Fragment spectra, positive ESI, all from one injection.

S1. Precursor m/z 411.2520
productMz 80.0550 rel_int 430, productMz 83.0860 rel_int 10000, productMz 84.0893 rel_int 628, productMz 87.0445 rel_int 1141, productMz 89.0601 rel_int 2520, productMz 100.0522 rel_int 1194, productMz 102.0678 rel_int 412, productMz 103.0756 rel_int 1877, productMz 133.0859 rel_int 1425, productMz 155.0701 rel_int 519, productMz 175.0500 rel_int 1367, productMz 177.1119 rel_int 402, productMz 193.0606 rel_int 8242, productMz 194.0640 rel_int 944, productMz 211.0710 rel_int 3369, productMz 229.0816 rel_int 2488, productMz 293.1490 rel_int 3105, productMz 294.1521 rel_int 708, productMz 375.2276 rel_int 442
By mass alone: 89.0601 C4H9O2+, 87.0445 C4H7O2+, 83.0860 C6H11+. Tentative formulas, best first: C21H35N2O6+ 0.09. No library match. Elutes at 231 s.

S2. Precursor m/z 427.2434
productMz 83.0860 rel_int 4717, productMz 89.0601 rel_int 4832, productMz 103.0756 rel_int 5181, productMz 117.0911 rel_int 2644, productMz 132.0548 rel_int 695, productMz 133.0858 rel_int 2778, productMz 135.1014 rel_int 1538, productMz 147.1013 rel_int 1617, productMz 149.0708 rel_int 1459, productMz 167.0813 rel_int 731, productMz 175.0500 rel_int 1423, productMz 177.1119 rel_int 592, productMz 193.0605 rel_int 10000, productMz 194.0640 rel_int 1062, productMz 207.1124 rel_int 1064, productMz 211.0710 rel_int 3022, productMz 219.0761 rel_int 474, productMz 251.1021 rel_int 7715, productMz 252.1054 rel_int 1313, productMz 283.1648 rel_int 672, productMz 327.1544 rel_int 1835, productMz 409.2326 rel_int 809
Ion formula probably C21H35N2O7+. Estimated probability 0.81. Elutes at 237 s.
Peak assignments: 83.0860: C6H11+; 89.0601: C4H9O2+; 103.0756: C5H11O2+; 117.0911: C6H13O2+; 135.1014: C6H15O3+; 147.1013: C7H15O3+; 149.0708: C8H9N2O+; 167.0813: C8H11N2O2+; 175.0500: C9H7N2O2+; 177.1119: C8H17O4+; 193.0605: C9H9N2O3+; 207.1124: C11H15N2O2+; 211.0710: C9H11N2O4+; 219.0761: C11H11N2O3+; 251.1021: C12H15N2O4+ loss of C9H20O3; 283.1648: C14H23N2O4+ loss of C7H12O3; 327.1544: C15H23N2O6+ loss of C6H12O; 409.2326: C21H33N2O6+ loss of H2O

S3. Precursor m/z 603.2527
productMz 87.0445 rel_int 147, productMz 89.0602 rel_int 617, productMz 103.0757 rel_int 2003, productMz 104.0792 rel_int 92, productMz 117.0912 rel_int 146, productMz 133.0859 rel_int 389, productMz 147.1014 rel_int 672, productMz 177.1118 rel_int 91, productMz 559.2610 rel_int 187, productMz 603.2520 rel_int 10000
By mass alone: 89.0602 C4H9O2+, 87.0445 C4H7O2+. Tentative formulas, best first: C24H43O17+ 0.27. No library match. Elutes at 236 s.

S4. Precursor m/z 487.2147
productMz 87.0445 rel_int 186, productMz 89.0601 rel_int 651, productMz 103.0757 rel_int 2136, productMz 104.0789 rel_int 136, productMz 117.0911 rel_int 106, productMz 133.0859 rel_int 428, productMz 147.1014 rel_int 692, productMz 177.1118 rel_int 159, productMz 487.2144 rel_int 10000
Likely formula C21H36O11 ([M+Na]+, ion C21H36NaO11+). Another ion of the same compound would help confirm this. Estimated probability 0.89. Elutes at 238 s.
Peak assignments: 87.0445: C4H7O2+; 89.0601: C4H9O2+; 103.0757: C5H11O2+; 117.0911: C6H13O2+; 147.1014: C7H15O3+; 177.1118: C8H17O4+; 487.2144: C21H36NaO11+ precursor

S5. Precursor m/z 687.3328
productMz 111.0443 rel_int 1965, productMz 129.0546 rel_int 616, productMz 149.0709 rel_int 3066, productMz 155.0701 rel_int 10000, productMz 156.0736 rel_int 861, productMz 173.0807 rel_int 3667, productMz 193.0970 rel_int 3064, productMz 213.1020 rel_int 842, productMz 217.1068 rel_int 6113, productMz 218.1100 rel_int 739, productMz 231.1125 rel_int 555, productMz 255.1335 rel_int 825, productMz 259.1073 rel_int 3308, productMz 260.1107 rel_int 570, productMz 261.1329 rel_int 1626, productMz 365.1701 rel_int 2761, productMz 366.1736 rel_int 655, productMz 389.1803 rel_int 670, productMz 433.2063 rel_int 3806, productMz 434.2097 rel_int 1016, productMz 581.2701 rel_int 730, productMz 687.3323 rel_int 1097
Ion formula probably C32H51N2O14+. Estimated probability 0.85. Elutes at 234 s.
Peak assignments: 111.0443: C6H7O2+; 129.0546: C6H9O3+; 149.0709: C8H9N2O+; 173.0807: C8H13O4+; 193.0970: C10H13N2O2+; 213.1020: C13H13N2O+; 217.1068: C10H17O5+; 231.1125: C13H15N2O2+; 255.1335: C12H19N2O4+; 259.1073: C14H15N2O3+; 261.1329: C12H21O6+; 365.1701: C18H25N2O6+; 581.2701: C28H41N2O11+ loss of C4H10O3; 687.3323: C32H51N2O14+ precursor

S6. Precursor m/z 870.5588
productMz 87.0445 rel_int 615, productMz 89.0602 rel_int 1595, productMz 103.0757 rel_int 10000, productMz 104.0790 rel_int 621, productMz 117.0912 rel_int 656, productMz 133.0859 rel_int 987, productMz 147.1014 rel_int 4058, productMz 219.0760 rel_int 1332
By mass alone: 89.0602 C4H9O2+, 87.0445 C4H7O2+. No confident formula. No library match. Elutes at 235 s.

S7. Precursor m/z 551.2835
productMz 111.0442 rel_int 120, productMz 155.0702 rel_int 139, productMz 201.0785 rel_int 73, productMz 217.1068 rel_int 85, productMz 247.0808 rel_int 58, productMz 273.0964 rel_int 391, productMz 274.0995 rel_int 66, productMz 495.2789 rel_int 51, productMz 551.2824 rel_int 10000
Likely formula C24H48O11 ([M+K]+, ion C24H48KO11+). Another ion of the same compound would help confirm this. Estimated probability 0.87. Elutes at 233 s.
Peak assignments: 111.0442: C6H7O2+; 217.1068: C10H17O5+; 247.0808: C10H15O7+; 273.0964: C12H17O7+; 551.2824: C24H48KO11+ precursor

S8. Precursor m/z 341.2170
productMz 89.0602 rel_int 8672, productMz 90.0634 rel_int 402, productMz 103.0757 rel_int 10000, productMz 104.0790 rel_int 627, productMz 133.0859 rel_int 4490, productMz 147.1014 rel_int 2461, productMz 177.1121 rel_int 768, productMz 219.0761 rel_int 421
[M+H]+ of C15H32O8; a weak lead is COCCOCCOCCOCCOCCOCCOCCO or something close to it. Class: Organooxygen compounds. Estimated probability 0.52. Elutes at 237 s.
Peak assignments: 89.0602: C4H9O2+; 103.0757: C5H11O2+; 147.1014: C7H15O3+ loss of C8H18O5; 177.1121: C8H17O4+ loss of C7H16O4
Possible structures for C15H32O8 [M+H]+ (probability): 50% COCCOCCOCCOCCOCCOCCOCCO; 50% none of these

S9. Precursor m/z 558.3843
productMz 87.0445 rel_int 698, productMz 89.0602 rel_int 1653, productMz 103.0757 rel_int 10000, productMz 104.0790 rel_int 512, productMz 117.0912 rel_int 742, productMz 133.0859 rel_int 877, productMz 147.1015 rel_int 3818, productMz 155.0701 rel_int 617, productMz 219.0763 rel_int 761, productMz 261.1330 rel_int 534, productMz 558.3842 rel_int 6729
Likely formula C26H52O11 ([M+NH4]+, ion C26H56NO11+). Estimated probability 0.86. Elutes at 233 s.
Peak assignments: 87.0445: C4H7O2+; 89.0602: C4H9O2+; 103.0757: C5H11O2+; 117.0912: C6H13O2+; 147.1015: C7H15O3+; 261.1330: C12H21O6+; 558.3842: C26H56NO11+ precursor
Possible structures (probability): 8% COCCOCCOCCOCCOCCOCCOCCOCCOCCCCC(=O)OC(C)(C)C as [M+NH4]+ (in silico); 7% CCCNCCOCCOCCOCCOCCOCCOCCOCCOCCOCCOCCOC as [M+H]+; 3% COCCOCCOCCOCCOCCOCCOCCOCCOC(C)C(=O)OC(C)CC(C)C as [M+NH4]+; 82% none of these

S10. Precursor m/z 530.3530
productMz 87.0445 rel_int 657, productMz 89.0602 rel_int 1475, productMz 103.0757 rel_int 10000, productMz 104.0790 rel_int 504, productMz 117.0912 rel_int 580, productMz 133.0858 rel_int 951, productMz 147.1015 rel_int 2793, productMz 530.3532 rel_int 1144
[M+NH4]+ of C24H48O11; best candidate, uncertain: C=CCOCCOCCOCCOCCOCCOCCOCCOCCOCCOCCOC. Class: Organooxygen compounds. Estimated probability 0.55. Elutes at 238 s.
Peak assignments: 87.0445: C4H7O2+; 89.0602: C4H9O2+; 103.0757: C5H11O2+; 117.0912: C6H13O2+; 147.1015: C7H15O3+; 530.3532: C24H52NO11+ precursor
Possible structures for C24H48O11 [M+NH4]+ (probability): 55% C=CCOCCOCCOCCOCCOCCOCCOCCOCCOCCOCCOC; 3% C=COCCCOCCOCCOCCOCCOCCOCCOCCOCCOCCOC; 42% none of these

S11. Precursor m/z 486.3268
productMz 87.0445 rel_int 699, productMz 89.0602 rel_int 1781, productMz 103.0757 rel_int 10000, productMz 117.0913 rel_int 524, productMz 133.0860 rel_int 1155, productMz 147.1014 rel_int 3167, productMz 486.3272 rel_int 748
[M+NH4]+ of C22H44O10; best candidate, uncertain: C=CCOCCOCCOCCOCCOCCOCCOCCOCCOCCOC. Class: Organooxygen compounds. Estimated probability 0.60. Elutes at 236 s.
Peak assignments: 87.0445: C4H7O2+; 89.0602: C4H9O2+; 103.0757: C5H11O2+; 117.0913: C6H13O2+; 147.1014: C7H15O3+; 486.3272: C22H48NO10+ precursor
Possible structures for C22H44O10 [M+NH4]+ (probability): 60% C=CCOCCOCCOCCOCCOCCOCCOCCOCCOCCOC; 40% none of these

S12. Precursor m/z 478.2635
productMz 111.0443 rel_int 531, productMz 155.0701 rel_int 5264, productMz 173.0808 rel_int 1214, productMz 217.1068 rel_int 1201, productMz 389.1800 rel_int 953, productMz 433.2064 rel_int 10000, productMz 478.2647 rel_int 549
Likely formula C22H36O10 ([M+NH4]+, ion C22H40NO10+). A better scan would help confirm this. Estimated probability 0.76. Elutes at 243 s.
Peak assignments: 111.0443: C6H7O2+; 173.0808: C8H13O4+; 217.1068: C10H17O5+; 389.1800: C18H29O9+ loss of C4H11NO; 433.2064: C20H33O10+ loss of C2H7N; 478.2647: C22H40NO10+ precursor

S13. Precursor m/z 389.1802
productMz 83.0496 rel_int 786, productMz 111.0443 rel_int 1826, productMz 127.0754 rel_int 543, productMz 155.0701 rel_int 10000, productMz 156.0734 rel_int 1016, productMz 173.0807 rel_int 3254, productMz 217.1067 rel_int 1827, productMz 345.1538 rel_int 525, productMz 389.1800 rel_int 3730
Ion formula probably C18H29O9+. Possibly formed in the source. Estimated probability 0.85. Elutes at 242 s.
Peak assignments: 83.0496: C5H7O+; 111.0443: C6H7O2+; 127.0754: C7H11O2+; 173.0807: C8H13O4+; 217.1067: C10H17O5+ loss of C8H12O4; 345.1538: C16H25O8+ loss of C2H4O; 389.1800: C18H29O9+ precursor

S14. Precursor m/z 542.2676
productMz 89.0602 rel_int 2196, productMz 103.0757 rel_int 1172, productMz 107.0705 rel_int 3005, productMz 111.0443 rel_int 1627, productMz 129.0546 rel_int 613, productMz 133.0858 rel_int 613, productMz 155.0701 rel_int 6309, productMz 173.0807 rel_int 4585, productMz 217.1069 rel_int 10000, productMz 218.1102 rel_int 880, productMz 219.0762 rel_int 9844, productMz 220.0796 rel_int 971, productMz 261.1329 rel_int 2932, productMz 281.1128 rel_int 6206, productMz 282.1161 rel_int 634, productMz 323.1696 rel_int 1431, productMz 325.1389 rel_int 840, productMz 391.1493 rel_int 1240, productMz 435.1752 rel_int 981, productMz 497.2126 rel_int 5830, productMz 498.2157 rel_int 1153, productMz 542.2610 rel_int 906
Mass differences fit C2H7N to 497.2126. By mass alone: 107.0705 C4H11O3+, 89.0602 C4H9O2+. No confident formula. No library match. Elutes at 240 s.

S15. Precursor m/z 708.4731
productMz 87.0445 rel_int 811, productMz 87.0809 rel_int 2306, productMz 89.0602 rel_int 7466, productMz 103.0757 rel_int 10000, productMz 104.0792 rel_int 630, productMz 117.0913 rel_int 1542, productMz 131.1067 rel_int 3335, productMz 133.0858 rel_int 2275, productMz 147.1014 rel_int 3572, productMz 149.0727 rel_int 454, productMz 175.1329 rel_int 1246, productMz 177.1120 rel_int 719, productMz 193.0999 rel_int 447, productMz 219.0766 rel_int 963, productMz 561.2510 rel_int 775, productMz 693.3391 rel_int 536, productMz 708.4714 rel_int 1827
Likely formula C32H66O15 ([M+NH4]+, ion C32H70NO15+). Class: Organooxygen compounds. Estimated probability 0.73. Elutes at 235 s.
Peak assignments: 87.0445: C4H7O2+; 87.0809: C5H11O+; 89.0602: C4H9O2+; 103.0757: C5H11O2+; 117.0913: C6H13O2+; 131.1067: C7H15O2+; 147.1014: C7H15O3+; 175.1329: C9H19O3+; 177.1120: C8H17O4+; 708.4714: C32H70NO15+ precursor

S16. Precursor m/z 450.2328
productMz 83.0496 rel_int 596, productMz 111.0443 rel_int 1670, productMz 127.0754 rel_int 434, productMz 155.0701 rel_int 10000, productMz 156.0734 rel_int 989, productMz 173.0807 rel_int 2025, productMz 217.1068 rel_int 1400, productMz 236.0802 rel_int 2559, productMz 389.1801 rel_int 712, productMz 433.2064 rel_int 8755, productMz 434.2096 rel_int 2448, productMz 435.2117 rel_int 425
Likely 1,4,7,14,17,20-hexaoxacyclohexacosane-8,13,21,26-tetrone, O=C1CCCCC(=O)OCCOCCOC(=O)CCCCC(=O)OCCOCCO1 (C20H32O10, [M+NH4]+). Class: Carboxylic acids and derivatives. Estimated probability 0.73. Elutes at 242 s.
Peak assignments: 83.0496: C5H7O+; 111.0443: C6H7O2+; 127.0754: C7H11O2+; 173.0807: C8H13O4+; 217.1068: C10H17O5+; 389.1801: C18H29O9+ loss of C2H7NO; 433.2064: C20H33O10+ loss of NH3
Possible structures for C20H32O10 [M+NH4]+ (probability): 73% 1,4,7,14,17,20-hexaoxacyclohexacosane-8,13,21,26-tetrone, O=C1CCCCC(=O)OCCOCCOC(=O)CCCCC(=O)OCCOCCO1; 27% none of these

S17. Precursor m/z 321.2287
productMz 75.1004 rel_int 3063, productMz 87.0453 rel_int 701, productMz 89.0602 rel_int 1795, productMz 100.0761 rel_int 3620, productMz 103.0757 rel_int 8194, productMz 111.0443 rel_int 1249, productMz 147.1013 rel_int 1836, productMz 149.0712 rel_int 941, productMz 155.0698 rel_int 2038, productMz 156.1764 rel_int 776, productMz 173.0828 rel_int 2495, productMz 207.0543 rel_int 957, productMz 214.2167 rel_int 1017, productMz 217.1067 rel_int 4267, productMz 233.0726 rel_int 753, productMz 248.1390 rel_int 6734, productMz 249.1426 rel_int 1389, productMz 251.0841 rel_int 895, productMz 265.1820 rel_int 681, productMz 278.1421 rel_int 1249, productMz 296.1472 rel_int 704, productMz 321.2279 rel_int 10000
Likely formula C17H28N4O2 ([M+H]+, ion C17H29N4O2+). Estimated probability 0.74. Elutes at 237 s.
Peak assignments: 87.0453: C4H7O2+; 100.0761: C5H10NO+; 103.0757: C5H11O2+; 111.0443: C6H7O2+; 149.0712: C8H9N2O+ loss of C9H20N2O; 173.0828: C9H9N4+ loss of C8H20O2; 248.1390: C13H18N3O2+ loss of C4H11N; 321.2279: C17H29N4O2+ precursor
Possible structures for C17H28N4O2 [M+H]+ (probability): 31% CCN(CC)C(=O)Nc1ccc(C)c(NC(=O)N(CC)CC)c1; 4% CCN(CC)C(=O)Nc1cccc(NC(=O)N(CC)CC)c1C; 65% none of these

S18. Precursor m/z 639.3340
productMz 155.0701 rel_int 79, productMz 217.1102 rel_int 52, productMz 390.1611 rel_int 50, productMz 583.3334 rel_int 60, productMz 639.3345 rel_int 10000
The ion is C28H56KO13+. Another ion of the same compound would help confirm this. Elutes at 239 s.

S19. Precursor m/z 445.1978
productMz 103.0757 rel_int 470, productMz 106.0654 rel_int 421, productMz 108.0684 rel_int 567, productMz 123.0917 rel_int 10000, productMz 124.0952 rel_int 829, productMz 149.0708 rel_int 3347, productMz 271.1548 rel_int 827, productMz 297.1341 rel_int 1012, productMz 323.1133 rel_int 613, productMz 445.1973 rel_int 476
By mass alone: 123.0917 C7H11N2+. Tentative formulas, best first: C23H29N2O7+ 0.44; C24H25N6O3+ 0.08. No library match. Elutes at 239 s.

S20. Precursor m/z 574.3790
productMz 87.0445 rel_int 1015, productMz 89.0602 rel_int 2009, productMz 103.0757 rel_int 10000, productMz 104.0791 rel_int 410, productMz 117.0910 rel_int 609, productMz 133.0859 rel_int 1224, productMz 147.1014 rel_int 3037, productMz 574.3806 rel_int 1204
[M+NH4]+ of C26H52O12; best candidate, uncertain: C=CCOCCOCCOCCOCCOCCOCCOCCOCCOCCOCCOCCOC. Class: Organooxygen compounds. Estimated probability 0.50. Elutes at 242 s.
Peak assignments: 87.0445: C4H7O2+; 89.0602: C4H9O2+; 103.0757: C5H11O2+; 117.0910: C6H13O2+; 147.1014: C7H15O3+; 574.3806: C26H56NO12+ precursor
Possible structures for C26H52O12 [M+NH4]+ (probability): 50% C=CCOCCOCCOCCOCCOCCOCCOCCOCCOCCOCCOCCOC; 6% COCCOCCOCCOCCOCCOCCOCCOCCOCCOCCOC1CCCCO1; 5% COCCOCCOCCOCCOCCOCCOCCOCCOCCOCCC(=O)OC(C)(C)C; 39% none of these

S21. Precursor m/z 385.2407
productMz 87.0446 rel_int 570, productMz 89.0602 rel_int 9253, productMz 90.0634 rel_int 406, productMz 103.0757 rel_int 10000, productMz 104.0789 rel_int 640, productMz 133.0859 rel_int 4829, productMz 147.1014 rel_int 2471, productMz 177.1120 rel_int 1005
[M+H]+ of C17H36O9; best candidate, uncertain: COCCOCCOCCOCCOCCOCCOCCOCCO. Class: Organooxygen compounds. Estimated probability 0.53. Elutes at 236 s.
Peak assignments: 87.0446: C4H7O2+; 89.0602: C4H9O2+; 103.0757: C5H11O2+; 147.1014: C7H15O3+; 177.1120: C8H17O4+
Possible structures for C17H36O9 [M+H]+ (probability): 53% COCCOCCOCCOCCOCCOCCOCCOCCO; 47% none of these

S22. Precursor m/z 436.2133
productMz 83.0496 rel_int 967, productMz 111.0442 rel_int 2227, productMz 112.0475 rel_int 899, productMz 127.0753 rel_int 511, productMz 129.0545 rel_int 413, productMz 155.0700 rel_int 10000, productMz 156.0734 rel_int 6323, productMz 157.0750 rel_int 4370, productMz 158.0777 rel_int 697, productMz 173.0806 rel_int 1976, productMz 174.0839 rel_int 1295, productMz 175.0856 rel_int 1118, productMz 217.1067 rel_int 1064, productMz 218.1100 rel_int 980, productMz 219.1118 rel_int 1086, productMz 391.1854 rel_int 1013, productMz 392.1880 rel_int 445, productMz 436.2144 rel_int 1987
Reads as magnesium adduct ion (MgC16H34N3O9+). Estimated probability 0.76. Elutes at 243 s.

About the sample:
Organism or sample type: Homo sapiens
Mass spectrometer: Q Exactive
Preparation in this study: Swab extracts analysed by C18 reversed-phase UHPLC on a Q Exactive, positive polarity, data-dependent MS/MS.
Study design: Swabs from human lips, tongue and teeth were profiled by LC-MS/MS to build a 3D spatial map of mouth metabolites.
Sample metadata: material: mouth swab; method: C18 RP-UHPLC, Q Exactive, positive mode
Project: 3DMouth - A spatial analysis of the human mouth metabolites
